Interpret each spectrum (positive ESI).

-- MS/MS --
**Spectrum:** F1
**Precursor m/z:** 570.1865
	324.1376: 100
	106.0643: 41 = C7H8N+
	482.2103: 39 = C22H32N3O9+ loss of CN2OS
	570.1871: 37 = C23H32N5O10S+ precursor
	115.0872: 36 = C5H11N2O+
	292.1315: 31
	336.1225: 26
	454.2147: 20 = C21H32N3O8+
	307.1108: 18
	133.0982: 17
	325.1415: 17
	483.2112: 16
	508.1779: 15 = C22H28N4O10+•
	498.2068: 14 = C22H32N3O10+ loss of CN2S
Call: Best ion formula, uncertain: C23H32N5O10S+. tR 2.6 min.

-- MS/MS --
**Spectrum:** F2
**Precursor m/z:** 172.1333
	172.1321: 100 = C9H18NO2+ precursor
	154.1232: 54 = C9H16NO+ loss of H2O
	137.0958: 10 = C9H13O+ loss of H2O + NH3
	119.0826: 6
	155.1093: 5
	150.0114: 5
	162.0380: 4
	126.0946: 4
	153.0485: 4
	84.9588: 4
	143.9965: 4
	156.1086: 3
	93.0689: 3 = C7H9+ loss of C2H9NO2
	95.0849: 3 = C7H11+ loss of C2H7NO2
Call: [M+H]+ of C9H17NO2, probably gabapentin, NCC1(CC(=O)O)CCCCC1. A better scan would help confirm this. tR 2.3 min.
Candidates for C9H17NO2 [M+H]+, with the chance of each: gabapentin, NCC1(CC(=O)O)CCCCC1 (0.81); none of these (0.19)

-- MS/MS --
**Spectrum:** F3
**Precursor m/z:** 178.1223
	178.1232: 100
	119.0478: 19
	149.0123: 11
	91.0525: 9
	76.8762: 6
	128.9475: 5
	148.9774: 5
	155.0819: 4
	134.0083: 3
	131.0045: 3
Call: Best ion formula, uncertain: C11H16NO+. A better scan would help confirm this. tR 1.9 min.

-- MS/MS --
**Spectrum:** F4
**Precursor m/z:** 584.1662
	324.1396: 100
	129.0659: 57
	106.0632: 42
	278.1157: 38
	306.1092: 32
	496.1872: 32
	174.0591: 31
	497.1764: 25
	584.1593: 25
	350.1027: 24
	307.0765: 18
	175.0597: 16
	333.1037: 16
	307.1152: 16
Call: No annotation. tR 2.7 min.

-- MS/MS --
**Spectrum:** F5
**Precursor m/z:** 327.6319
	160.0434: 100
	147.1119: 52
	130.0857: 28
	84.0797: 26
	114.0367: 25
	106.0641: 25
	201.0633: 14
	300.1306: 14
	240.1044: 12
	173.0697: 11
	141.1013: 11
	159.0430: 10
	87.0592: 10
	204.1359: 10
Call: Fragments with one fitting formula: 106.0641 C7H8N+, 84.0797 C5H10N+. tR 2.7 min.

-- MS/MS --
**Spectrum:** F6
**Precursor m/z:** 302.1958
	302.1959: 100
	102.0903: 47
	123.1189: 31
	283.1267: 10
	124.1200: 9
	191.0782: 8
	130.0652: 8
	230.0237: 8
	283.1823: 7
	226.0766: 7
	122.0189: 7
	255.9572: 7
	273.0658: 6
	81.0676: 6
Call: Best ion formula, uncertain: C15H28NO5+. A better scan would help confirm this. tR 2.3 min.

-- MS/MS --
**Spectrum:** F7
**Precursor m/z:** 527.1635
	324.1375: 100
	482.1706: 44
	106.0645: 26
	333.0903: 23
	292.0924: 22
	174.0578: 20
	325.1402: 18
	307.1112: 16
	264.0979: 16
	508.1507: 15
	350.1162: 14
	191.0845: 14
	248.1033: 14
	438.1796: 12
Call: Fragments with one fitting formula: 106.0645 C7H8N+. tR 2.7 min.

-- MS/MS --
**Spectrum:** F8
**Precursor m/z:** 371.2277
	371.2284: 100 = C16H35O9+ precursor
	133.0856: 100 = C6H13O3+ (piece *CCOCCOCCO)
	89.0592: 88 = C4H9O2+ (piece *CCOCCO)
	177.1120: 56 = C8H17O4+ (piece *CCOCCOCCOCCO)
	221.1382: 11 = C10H21O5+ (piece *CCOCCOCCOCCOCCO)
	283.1754: 10 = C12H27O7+ (piece *OCCOCCOCCOCCOCCOCCO)
	327.2005: 10 = C14H31O8+ loss of C2H4O
	265.1640: 5 = C12H25O6+ (piece *CCOCCOCCOCCOCCOCCO)
	133.0564: 4
	160.0460: 4
	134.0894: 4
	87.0418: 4
	284.1755: 3
	241.0254: 3
Call: [M+H]+ of C16H34O9, probably Octaethylene glycol, OCCOCCOCCOCCOCCOCCOCCOCCO. Class: Organooxygen compounds. tR 2.7 min.
Candidates for C16H34O9 [M+H]+, with the chance of each: Octaethylene glycol, OCCOCCOCCOCCOCCOCCOCCOCCO (0.88); none of these (0.12)

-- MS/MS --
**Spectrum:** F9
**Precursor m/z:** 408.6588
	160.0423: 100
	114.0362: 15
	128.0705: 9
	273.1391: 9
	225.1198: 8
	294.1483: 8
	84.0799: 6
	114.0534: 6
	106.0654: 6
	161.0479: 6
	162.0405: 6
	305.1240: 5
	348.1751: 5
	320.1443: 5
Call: Fragments with one fitting formula: 106.0654 C7H8N+, 84.0799 C5H10N+. tR 2.5 min.

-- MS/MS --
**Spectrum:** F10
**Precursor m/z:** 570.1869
	324.1372: 100 = C15H22N3O3S+
	482.2047: 51 = C21H32N5O6S+ loss of C2O4
	292.1315: 48
	106.0633: 47
	115.0864: 40 = C5H11N2O+
	570.1871: 29 = C23H32N5O10S+ precursor
	264.1341: 24 = C13H18N3O3+
	325.1418: 24
	508.1829: 23
	133.0969: 19 = C5H13N2O2+
	307.1094: 19
	279.1138: 18
	174.0587: 18 = C7H12NO2S+
	454.2116: 17 = C20H32N5O5S+
Call: Best ion formula, uncertain: C23H32N5O10S+. tR 2.7 min.

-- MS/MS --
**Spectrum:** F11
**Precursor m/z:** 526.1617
	324.1378: 100
	482.1708: 48 = C20H28N5O7S+ loss of CO2
	106.0660: 46
	174.0568: 36
	292.0898: 30
	191.0843: 30
	368.1240: 28
	248.1020: 27 = C12H14N3O3+
	438.1872: 25 = C20H28N3O8+ loss of CN2OS
	307.1153: 24
	526.1567: 24 = C21H28N5O9S+ precursor
	128.0536: 23
	278.1268: 21
	147.0883: 20 = C4H11N4O2+
Call: Best ion formula, uncertain: C21H28N5O9S+. tR 2.6 min.

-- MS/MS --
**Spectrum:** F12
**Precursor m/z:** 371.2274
	133.0847: 100 = C6H13O3+ (piece *CCOCCOCCO)
	371.2263: 84 = C16H35O9+ precursor
	89.0592: 84 = C4H9O2+ (piece *CCOCCO)
	177.1108: 41 = C8H17O4+ (piece *CCOCCOCCOCCO)
	221.1379: 7 = C10H21O5+ (piece *CCOCCOCCOCCOCCO)
	178.1169: 7
	283.1770: 7
	327.1986: 6
	239.1502: 4
	106.0638: 4
	175.0905: 4
	134.0881: 4
	87.0441: 4
	107.0697: 3
Call: [M+H]+ of C16H34O9, probably Octaethylene glycol, OCCOCCOCCOCCOCCOCCOCCOCCO. Class: Organooxygen compounds. tR 2.7 min.
Candidates for C16H34O9 [M+H]+, with the chance of each: Octaethylene glycol, OCCOCCOCCOCCOCCOCCOCCOCCO (0.89); none of these (0.11)

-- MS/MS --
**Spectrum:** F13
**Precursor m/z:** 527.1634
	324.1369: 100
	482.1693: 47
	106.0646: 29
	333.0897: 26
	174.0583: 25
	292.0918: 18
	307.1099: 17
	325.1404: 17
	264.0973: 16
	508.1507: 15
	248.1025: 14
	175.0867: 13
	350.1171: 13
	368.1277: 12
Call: Formula candidates: C26H26F2N4O4P+ 0.22. Fragments with one fitting formula: 106.0646 C7H8N+. tR 2.7 min.

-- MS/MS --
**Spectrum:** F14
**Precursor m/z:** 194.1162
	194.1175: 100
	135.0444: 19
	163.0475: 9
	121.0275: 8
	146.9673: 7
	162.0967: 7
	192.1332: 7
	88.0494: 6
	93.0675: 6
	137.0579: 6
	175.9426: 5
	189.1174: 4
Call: Ion formula C11H16NO2+; adduct and structure open. A better scan would help confirm this. tR 2.0 min.

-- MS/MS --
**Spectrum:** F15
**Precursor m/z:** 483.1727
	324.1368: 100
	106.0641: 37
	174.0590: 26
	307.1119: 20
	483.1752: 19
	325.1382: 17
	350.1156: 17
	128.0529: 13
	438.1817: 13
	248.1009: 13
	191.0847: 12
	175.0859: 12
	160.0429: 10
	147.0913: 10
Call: Fragments with one fitting formula: 147.0913 C9H11N2+, 106.0641 C7H8N+. tR 2.7 min.

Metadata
Organism or sample type: Homo sapiens
Acquired on: maXis impact HD
Preparation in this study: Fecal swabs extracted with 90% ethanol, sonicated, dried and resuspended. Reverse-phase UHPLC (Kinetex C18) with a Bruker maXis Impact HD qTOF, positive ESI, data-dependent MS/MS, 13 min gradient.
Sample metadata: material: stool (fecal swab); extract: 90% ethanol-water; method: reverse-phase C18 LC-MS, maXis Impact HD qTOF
Data set: American Gut Phase 1 - Metabolomics
Keywords: human, stool, fecal, metabolome
